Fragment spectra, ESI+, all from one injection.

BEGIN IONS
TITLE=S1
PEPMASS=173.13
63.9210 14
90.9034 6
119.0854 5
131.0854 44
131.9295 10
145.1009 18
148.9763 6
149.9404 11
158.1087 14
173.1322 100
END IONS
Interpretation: Unassigned. RT 3.3 min.

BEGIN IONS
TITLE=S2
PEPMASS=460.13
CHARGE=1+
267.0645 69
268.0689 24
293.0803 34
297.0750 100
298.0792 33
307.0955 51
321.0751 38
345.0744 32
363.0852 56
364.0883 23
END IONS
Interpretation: Tentative composition C23H23O10+. The selected precursor is its M+1 isotope peak. RT 3.3 min.

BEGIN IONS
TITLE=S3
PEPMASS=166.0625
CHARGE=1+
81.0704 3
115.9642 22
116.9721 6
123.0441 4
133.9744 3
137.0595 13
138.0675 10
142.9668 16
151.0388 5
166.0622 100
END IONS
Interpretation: Low-mass fragments fit 123.0441 C7H7O2+. RT 3.2 min.

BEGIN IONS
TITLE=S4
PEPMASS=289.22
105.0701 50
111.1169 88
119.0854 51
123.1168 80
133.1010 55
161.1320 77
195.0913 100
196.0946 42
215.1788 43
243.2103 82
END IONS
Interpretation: Low-mass fragments fit 111.1169 C8H15+. RT 3.0 min.

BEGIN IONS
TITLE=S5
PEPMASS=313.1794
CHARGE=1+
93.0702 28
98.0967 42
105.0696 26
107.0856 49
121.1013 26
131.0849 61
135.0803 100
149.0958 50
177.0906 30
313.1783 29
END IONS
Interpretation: Low-mass fragments fit 107.0856 C8H11+, 105.0696 C8H9+, 98.0967 C6H12N+, 93.0702 C7H9+. RT 3.2 min.

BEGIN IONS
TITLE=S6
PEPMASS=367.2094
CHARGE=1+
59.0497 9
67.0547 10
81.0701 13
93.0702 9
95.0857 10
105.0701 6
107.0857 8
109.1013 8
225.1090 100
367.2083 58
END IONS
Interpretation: Low-mass fragments fit 109.1013 C8H13+, 107.0857 C8H11+, 105.0701 C8H9+, 95.0857 C7H11+, 93.0702 C7H9+, 81.0701 C6H9+, 67.0547 C5H7+, 59.0497 C3H7O+. RT 3.1 min.

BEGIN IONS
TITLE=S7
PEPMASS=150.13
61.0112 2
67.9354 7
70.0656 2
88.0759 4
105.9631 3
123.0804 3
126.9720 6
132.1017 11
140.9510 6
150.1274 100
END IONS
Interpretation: Low-mass fragments fit 70.0656 C4H8N+. RT 3.2 min.

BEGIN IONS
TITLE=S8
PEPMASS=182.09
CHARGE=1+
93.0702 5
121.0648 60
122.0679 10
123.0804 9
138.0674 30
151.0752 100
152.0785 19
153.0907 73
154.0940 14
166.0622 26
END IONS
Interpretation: Tentative composition C10H13O3+. The selected precursor is its M+1 isotope peak. RT 3.2 min.

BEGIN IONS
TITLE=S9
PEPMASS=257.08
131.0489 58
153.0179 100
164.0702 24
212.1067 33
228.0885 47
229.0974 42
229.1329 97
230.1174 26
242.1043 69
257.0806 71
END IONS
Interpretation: No confident match or formula. RT 3.0 min.

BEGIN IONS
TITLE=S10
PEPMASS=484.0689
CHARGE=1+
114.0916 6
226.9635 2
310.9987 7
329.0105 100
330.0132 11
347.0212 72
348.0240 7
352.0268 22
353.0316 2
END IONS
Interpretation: Low-mass fragments fit 114.0916 C6H12NO+. RT 3.4 min.

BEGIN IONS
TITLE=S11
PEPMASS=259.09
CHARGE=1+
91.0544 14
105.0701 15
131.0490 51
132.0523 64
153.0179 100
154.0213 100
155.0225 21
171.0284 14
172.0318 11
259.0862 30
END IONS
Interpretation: Low-mass fragments fit 105.0701 C8H9+, 91.0544 C7H7+. RT 3.1 min.

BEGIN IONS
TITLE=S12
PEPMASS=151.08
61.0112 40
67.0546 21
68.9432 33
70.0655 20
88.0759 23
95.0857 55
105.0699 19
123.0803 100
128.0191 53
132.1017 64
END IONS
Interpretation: No confident match or formula. RT 3.2 min.

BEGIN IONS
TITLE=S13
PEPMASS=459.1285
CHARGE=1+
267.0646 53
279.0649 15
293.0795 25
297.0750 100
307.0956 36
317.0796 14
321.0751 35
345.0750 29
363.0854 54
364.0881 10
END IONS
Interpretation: Not annotated. RT 3.3 min.

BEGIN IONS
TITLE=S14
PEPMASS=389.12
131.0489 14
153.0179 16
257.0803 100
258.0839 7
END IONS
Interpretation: Unassigned. RT 3.4 min.

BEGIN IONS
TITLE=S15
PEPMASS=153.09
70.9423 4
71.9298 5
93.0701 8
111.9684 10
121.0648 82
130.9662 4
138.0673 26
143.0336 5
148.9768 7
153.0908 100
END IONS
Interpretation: Low-mass fragments fit 121.0648 C8H9O+, 93.0701 C7H9+. RT 3.2 min.

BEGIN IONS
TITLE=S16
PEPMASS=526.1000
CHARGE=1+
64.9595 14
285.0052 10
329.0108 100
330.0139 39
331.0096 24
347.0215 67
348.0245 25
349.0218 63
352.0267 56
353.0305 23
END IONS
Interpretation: No annotation. RT 3.4 min.

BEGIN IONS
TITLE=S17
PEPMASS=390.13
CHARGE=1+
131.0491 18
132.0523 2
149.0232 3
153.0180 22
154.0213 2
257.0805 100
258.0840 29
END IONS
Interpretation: Unknown. RT 3.4 min.

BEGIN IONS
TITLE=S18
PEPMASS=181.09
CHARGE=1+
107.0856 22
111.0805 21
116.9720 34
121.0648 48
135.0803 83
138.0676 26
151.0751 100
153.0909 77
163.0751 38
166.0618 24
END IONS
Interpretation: No confident match or formula. RT 3.4 min.

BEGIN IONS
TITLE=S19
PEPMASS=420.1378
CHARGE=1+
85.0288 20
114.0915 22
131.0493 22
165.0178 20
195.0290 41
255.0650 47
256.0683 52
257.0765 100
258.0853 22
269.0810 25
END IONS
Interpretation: Low-mass fragments fit 114.0915 C6H12NO+, 85.0288 C4H5O2+. RT 2.9 min.

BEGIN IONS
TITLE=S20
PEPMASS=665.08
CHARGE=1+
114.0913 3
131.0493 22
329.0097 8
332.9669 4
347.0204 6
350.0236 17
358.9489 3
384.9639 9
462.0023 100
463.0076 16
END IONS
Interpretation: No confident match or formula. RT 3.2 min.

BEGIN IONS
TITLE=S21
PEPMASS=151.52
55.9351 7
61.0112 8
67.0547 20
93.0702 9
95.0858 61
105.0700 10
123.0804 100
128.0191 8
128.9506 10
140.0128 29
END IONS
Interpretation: Unassigned. RT 3.2 min.

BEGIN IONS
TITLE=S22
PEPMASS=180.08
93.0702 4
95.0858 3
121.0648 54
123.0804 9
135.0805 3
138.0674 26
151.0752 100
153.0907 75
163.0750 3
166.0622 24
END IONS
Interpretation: Low-mass fragments fit 123.0804 C8H11O+, 121.0648 C8H9O+. RT 3.2 min.

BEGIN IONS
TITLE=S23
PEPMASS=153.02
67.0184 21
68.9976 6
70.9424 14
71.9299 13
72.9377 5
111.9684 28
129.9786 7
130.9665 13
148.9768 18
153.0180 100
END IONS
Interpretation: Low-mass fragments fit 67.0184 C4H3O+. RT 3.1 min.

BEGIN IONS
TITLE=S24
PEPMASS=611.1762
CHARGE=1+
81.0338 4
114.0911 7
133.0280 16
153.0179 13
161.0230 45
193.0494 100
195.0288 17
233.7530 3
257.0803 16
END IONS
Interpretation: Unknown. RT 3.5 min.

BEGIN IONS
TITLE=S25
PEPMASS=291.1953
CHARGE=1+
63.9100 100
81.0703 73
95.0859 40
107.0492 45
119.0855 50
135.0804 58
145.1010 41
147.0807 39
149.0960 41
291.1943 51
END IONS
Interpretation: Low-mass fragments fit 149.0960 C10H13O+, 145.1010 C11H13+, 135.0804 C9H11O+, 119.0855 C9H11+, 107.0492 C7H7O+, 95.0859 C7H11+, 81.0703 C6H9+. RT 3.6 min.

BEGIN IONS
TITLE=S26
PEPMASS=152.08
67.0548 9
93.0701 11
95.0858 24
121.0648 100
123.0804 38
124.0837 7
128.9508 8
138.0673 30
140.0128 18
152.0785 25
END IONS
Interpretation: Unknown. RT 3.2 min.

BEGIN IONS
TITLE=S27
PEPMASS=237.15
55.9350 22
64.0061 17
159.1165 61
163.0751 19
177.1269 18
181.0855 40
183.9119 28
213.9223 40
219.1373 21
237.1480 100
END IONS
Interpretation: Low-mass fragments fit 159.1165 C12H15+. RT 3.0 min.

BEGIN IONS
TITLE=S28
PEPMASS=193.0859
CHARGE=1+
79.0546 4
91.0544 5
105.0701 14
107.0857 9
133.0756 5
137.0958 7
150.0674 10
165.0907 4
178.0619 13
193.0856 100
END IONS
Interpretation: Low-mass fragments fit 133.0756 C8H9N2+, 107.0857 C8H11+, 105.0701 C8H9+, 91.0544 C7H7+, 79.0546 C6H7+. RT 3.6 min.

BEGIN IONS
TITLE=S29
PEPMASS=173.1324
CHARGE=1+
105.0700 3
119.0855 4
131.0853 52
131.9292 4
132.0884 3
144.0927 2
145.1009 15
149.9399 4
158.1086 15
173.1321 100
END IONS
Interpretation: Low-mass fragments fit 145.1009 C11H13+, 131.0853 C10H11+, 119.0855 C9H11+, 105.0700 C8H9+. RT 3.0 min.

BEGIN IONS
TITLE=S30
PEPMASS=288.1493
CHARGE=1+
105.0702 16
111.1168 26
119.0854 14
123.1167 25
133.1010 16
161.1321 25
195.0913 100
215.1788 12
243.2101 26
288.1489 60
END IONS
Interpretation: Low-mass fragments fit 161.1321 C12H17+, 123.1167 C9H15+, 119.0854 C9H11+, 105.0702 C8H9+. RT 3.0 min.

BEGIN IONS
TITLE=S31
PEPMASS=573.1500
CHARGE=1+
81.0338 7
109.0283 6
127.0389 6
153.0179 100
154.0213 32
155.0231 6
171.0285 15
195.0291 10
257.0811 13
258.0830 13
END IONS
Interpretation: Low-mass fragments fit 127.0389 C6H7O3+, 109.0283 C6H5O2+, 81.0338 C5H5O+. RT 3.1 min.

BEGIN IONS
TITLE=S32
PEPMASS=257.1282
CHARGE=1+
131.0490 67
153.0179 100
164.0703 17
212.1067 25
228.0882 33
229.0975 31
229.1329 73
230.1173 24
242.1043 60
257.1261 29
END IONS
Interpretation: No confident match or formula. RT 3.0 min.

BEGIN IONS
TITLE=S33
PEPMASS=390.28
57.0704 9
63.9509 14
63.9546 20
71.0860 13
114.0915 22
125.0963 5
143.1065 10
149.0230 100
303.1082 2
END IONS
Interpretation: Low-mass fragments fit 114.0915 C6H12NO+, 71.0860 C5H11+, 57.0704 C4H9+. RT 3.0 min.

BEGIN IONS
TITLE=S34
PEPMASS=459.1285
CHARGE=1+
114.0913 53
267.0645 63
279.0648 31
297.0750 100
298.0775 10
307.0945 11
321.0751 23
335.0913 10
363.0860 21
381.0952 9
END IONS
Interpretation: Low-mass fragments fit 114.0913 C6H12NO+. RT 2.9 min.

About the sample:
Organism: Euphorbiaceae
Acquired on: Q-Exactive Plus
Preparation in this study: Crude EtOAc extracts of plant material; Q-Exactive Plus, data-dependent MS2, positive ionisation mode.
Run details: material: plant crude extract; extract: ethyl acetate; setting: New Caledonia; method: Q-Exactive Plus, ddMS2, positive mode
Dataset: New Caledonian Euphorbiaceae part1
